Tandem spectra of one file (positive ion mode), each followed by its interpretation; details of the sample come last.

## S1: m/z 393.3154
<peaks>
69.0710[194] = C5H9+
83.0864[102] = C6H11+
95.0867[66] = C7H11+
123.0834[57]
157.1012[472] = C12H13+
158.1073[65]
169.1025[65] = C13H13+
175.1124[66] = C12H15O+
181.1026[74] = C14H13+
183.1155[107]
193.1012[102] = C15H13+
194.1068[78]
195.1181[285] = C15H15+ (loss of C13H26O)
196.1230[80]
197.1318[100]
207.1171[193] = C16H15+ (loss of C12H26O)
208.1259[127] = C16H16+•
209.1337[325] = C16H17+ (loss of C12H24O)
210.1367[134]
211.1487[176] = C16H19+ (loss of C12H22O)
220.1269[63]
221.1327[248] = C17H17+ (loss of C11H24O)
222.1379[89]
223.1498[221] = C17H19+ (loss of C11H22O)
234.1437[163]
235.1490[540] = C18H19+ (loss of C10H22O)
236.1539[95]
249.1644[1000] = C19H21+ (loss of C9H20O)
250.1707[710]
251.1787[456]
252.1861[64]
267.1782[69]
305.2319[61]
375.3068[688] = C28H39+ (loss of H2O)
376.3102[204]
391.2925[76]
</peaks>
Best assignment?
Best ion formula, uncertain: C28H41O+. RT = 5.4 min

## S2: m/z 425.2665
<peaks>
93.0691[99]
107.0864[305] = C8H11+
109.1016[296] = C8H13+
113.0582[96] = C4H10NaO2+
123.0429[182] = C5H8NaO2+
123.0813[244]
123.1173[208] = C9H15+
131.0865[103] = C10H11+
133.1014[128] = C10H13+
135.1166[342] = C10H15+
145.1035[200]
147.0899[102]
147.1214[99]
149.1333[97] = C11H17+
151.1114[113] = C10H15O+
151.1512[133]
157.0980[168]
159.1159[123]
160.0519[111] = C10H8O2+•
161.0565[136]
166.0506[136]
171.1144[142]
175.1509[121]
177.0897[132] = C9H14NaO2+
181.0878[110]
187.1487[100] = C14H19+
189.1643[106] = C14H21+
195.1041[110]
205.1914[111]
215.1818[120]
219.0990[135] = C11H16NaO3+
225.0670[101]
255.1255[113]
287.1629[159] = C16H24NaO3+ (loss of C9H14O)
423.1927[98]
425.2646[1000] = precursor
</peaks>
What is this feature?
Best ion formula, uncertain: C25H38NaO4+. RT = 5.4 min.
Candidates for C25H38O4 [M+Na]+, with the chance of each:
- Oxprenoate, CCCC1CC2=CC(=O)CCC2(C)C2CCC3(C)C(CCC3(O)CCC(=O)O)C12 11%
- fusarielin A, CC=C(C)C1C(C=CC=C(C)C(O)C(C)CO)C2CC3OC3(C)CC2C2OC21C 5%
- not listed 84%

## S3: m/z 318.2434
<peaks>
77.0370[23]
79.0564[24]
80.0491[23]
94.0658[60] = C6H8N+
95.0497[24]
95.0863[54] = C7H11+
96.0460[270]
97.0513[25]
97.0656[55] = C6H9O+
101.0603[31]
104.0503[21]
105.0351[121]
106.0319[29]
106.0649[68] = C7H8N+
108.0422[22]
109.0652[34]
109.1027[29]
111.0441[34]
119.0859[33]
120.0824[41]
122.0611[326] = C7H8NO+ (loss of C13H24O)
123.0619[43]
124.0403[1000] = C6H6NO2+ (loss of C14H26)
125.0442[65]
131.0844[26]
132.0452[66] = C8H6NO+ (loss of C12H26O)
133.0979[27]
137.0961[26]
138.0559[74] = C7H8NO2+ (loss of C13H24)
145.0932[26]
149.0598[21]
150.0563[370] = C8H8NO2+ (loss of C12H24)
151.0602[25]
157.1018[34]
201.1661[21]
290.2526[21]
</peaks>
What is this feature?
C20H32NO2+; most likely C20H31NO2 as [M+H]+. No structure assigned. RT = 5.4 min

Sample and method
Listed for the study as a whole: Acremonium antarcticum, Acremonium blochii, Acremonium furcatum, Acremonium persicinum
Mass spectrometer: impact HD
Preparation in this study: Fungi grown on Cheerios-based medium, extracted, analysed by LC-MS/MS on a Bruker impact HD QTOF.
Medium: Cheerios-based medium
Method: LC-MS/MS, Bruker impact HD
Data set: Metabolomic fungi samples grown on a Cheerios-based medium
